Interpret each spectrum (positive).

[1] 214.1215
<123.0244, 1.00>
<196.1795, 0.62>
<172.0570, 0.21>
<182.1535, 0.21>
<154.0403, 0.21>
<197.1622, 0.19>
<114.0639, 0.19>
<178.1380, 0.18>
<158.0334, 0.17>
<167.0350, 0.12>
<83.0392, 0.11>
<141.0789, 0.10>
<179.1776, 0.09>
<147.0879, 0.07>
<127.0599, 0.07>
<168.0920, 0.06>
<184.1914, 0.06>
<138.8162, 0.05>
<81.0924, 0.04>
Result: The ion is C14H16NO+. A better scan would help confirm this. Some main peaks are unassigned, so the spectrum may be mixed. Eluted at 9.0 min.

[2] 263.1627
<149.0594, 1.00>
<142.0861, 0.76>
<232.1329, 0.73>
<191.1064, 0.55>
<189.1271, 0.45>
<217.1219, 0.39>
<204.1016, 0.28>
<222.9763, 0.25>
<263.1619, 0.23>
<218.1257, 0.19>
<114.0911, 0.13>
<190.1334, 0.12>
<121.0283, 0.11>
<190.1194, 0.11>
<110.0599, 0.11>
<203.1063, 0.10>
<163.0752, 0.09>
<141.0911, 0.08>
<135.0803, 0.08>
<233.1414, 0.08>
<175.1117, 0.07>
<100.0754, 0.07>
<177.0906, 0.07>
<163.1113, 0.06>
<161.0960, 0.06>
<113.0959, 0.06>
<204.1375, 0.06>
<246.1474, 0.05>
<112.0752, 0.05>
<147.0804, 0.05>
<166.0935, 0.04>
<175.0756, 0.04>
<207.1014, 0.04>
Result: Best ion formula, uncertain: C16H23O3+. Eluted at 9.0 min.

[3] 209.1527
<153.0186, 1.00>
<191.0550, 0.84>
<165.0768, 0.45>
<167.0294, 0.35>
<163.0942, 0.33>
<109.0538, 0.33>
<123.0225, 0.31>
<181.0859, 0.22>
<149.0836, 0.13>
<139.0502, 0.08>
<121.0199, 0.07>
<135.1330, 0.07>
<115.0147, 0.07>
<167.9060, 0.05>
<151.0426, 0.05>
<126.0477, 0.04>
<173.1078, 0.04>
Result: The ion is C13H21O2+. A better scan would help confirm this. Some main peaks are unassigned, so the spectrum may be mixed. Eluted at 9.1 min.

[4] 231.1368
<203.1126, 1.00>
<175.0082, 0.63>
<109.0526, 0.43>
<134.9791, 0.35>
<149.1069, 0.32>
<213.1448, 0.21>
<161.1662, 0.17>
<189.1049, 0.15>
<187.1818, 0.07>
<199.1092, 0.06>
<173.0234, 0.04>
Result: The ion is C15H19O2+. A better scan would help confirm this. Some main peaks are unassigned, so the spectrum may be mixed. Eluted at 9.1 min.

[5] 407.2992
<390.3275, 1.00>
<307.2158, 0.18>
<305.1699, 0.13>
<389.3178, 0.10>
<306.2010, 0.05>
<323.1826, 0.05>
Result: Best ion formula, uncertain: C22H39N4O3+. A better scan would help confirm this. Some main peaks are unassigned, so the spectrum may be mixed. Eluted at 9.4 min.

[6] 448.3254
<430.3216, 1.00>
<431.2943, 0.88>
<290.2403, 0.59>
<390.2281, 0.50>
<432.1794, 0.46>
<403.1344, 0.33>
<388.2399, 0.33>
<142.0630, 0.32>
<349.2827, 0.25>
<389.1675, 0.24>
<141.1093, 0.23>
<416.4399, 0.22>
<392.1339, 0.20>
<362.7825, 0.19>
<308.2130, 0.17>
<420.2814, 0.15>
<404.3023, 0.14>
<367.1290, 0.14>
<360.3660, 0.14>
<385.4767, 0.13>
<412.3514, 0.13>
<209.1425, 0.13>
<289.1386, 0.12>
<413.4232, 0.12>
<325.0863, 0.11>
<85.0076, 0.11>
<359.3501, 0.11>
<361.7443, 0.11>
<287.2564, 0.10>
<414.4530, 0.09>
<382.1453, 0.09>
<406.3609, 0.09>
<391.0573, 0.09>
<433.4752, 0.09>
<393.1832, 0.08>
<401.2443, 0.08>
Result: Best ion formula, uncertain: C24H42N5O3+. Another ion of the same compound would help confirm this. Eluted at 9.4 min.

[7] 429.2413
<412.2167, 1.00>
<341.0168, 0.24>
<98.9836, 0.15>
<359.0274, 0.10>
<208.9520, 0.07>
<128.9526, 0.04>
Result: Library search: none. Candidate ion formulas, none certain: C17H37N2O10+ (score 0.58, explains 40%). The first would be C17H33NO10 as [M+NH4]+. Neutral losses: NH3 to 412.2167. Eluted at 9.5 min.

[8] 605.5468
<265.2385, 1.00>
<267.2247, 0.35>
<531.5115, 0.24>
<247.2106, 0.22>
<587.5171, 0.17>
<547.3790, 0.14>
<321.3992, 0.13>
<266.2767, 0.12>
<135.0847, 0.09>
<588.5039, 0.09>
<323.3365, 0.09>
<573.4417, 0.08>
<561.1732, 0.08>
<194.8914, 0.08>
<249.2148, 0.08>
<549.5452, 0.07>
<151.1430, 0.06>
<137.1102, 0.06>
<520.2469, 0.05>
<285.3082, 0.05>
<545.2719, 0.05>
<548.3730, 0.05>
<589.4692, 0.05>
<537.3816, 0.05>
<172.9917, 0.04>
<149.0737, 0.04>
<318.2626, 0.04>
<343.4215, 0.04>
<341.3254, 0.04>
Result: The ion is C39H73O4+. A better scan would help confirm this. Eluted at 9.6 min.

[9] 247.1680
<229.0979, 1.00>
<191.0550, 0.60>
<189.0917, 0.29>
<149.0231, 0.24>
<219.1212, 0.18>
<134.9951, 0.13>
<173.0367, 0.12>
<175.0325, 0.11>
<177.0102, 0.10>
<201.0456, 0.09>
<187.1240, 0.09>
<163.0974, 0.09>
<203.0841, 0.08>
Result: The ion is C16H23O2+. A better scan would help confirm this. Some main peaks are unassigned, so the spectrum may be mixed. Eluted at 9.7 min.

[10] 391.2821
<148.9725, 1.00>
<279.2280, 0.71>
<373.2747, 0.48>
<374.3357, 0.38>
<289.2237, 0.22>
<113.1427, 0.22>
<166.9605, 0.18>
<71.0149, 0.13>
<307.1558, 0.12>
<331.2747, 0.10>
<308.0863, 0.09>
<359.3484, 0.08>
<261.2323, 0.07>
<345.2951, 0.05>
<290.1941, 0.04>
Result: Best ion formula, uncertain: C24H39O4+. Some main peaks are unassigned, so the spectrum may be mixed. Eluted at 9.8 min.

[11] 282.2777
<282.2784, 1.00> "precursor"
<247.2415, 0.36> "C18H31+"
<265.2522, 0.31> "C18H33O+"
<97.1007, 0.12> "C7H13+"
<135.1166, 0.12> "C10H15+"
<149.1323, 0.10> "C11H17+"
<114.0910, 0.10> "C6H12NO+"
<111.1165, 0.09> "C8H15+"
<95.0851, 0.09> "C7H11+"
<121.1009, 0.08> "C9H13+"
<128.1067, 0.08> "C7H14NO+"
<163.1479, 0.07>
<109.1008, 0.07> "C8H13+"
<142.1224, 0.06> "C8H16NO+"
<100.0753, 0.06> "C5H10NO+"
<177.1634, 0.05>
<156.1381, 0.05> "C9H18NO+"
<125.0957, 0.05> "C8H13O+"
<123.1166, 0.05> "C9H15+"
<139.1115, 0.05> "C9H15O+"
<170.1535, 0.05> "C10H20NO+"
<111.0802, 0.04> "C7H11O+"
<191.1793, 0.04>
<212.2006, 0.04> "C13H26NO+"
<184.1692, 0.04> "C11H22NO+"
<153.1272, 0.04> "C10H17O+"
<198.1850, 0.03> "C12H24NO+"
<97.0643, 0.03> "C6H9O+"
<125.1323, 0.03> "C9H17+"
<107.0851, 0.03> "C8H11+"
<137.1322, 0.03> "C10H17+"
<165.1634, 0.03> "C12H21+"
<226.2160, 0.03> "C14H28NO+"
<167.1426, 0.03> "C11H19O+"
<151.1479, 0.03> "C11H19+"
<181.1583, 0.02> "C12H21O+"
Result: A weak lead: FA 18:1 amide, C18H35NO, [M+H]+. Eluted at 9.8 min.

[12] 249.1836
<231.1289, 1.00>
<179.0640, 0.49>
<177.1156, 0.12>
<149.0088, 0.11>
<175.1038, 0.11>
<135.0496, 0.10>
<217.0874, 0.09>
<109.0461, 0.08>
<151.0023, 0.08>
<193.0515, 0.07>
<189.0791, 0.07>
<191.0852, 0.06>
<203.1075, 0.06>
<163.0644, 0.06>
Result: The ion is C16H25O2+. A better scan would help confirm this. Some main peaks are unassigned, so the spectrum may be mixed. Eluted at 9.8 min.

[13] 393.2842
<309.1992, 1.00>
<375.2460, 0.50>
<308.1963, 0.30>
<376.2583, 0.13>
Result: Best ion formula, uncertain: C21H37N4O3+. A better scan would help confirm this. Some main peaks are unassigned, so the spectrum may be mixed. Eluted at 9.8 min.

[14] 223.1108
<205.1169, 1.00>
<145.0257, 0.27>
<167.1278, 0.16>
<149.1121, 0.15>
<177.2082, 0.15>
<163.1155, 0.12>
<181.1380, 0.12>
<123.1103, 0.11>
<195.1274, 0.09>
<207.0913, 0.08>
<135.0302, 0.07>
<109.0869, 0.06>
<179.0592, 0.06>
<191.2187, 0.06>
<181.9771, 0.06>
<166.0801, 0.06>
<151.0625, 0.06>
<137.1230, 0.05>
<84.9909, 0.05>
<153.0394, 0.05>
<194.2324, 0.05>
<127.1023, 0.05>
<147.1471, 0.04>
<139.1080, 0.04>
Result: The ion is C16H15O+. A better scan would help confirm this. Some main peaks are unassigned, so the spectrum may be mixed. Eluted at 10.0 min.

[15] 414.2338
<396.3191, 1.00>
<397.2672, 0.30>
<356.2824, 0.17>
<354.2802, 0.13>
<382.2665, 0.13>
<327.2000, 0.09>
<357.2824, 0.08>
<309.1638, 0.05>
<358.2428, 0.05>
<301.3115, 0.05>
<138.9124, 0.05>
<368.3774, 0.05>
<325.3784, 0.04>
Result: The ion is C21H33N3NaO4+. Another ion of the same compound would help confirm this. Eluted at 10.1 min.

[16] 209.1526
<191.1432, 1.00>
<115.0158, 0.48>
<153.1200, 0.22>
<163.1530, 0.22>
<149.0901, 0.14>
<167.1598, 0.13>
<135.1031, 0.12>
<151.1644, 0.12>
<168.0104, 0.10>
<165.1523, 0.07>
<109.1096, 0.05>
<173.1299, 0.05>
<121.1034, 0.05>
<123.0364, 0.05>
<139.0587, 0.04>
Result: Best ion formula, uncertain: C13H21O2+. Some main peaks are unassigned, so the spectrum may be mixed. Eluted at 10.2 min.

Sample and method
Sample origin: Homo sapiens
Instrument: LTQ Orbitrap Velos
Sample metadata: time: 0 hours; material: Calu-3 2B4 cells; method: lipidomics, positive mode; treatment: MERS-CoV delta35 mutant infection
Dataset: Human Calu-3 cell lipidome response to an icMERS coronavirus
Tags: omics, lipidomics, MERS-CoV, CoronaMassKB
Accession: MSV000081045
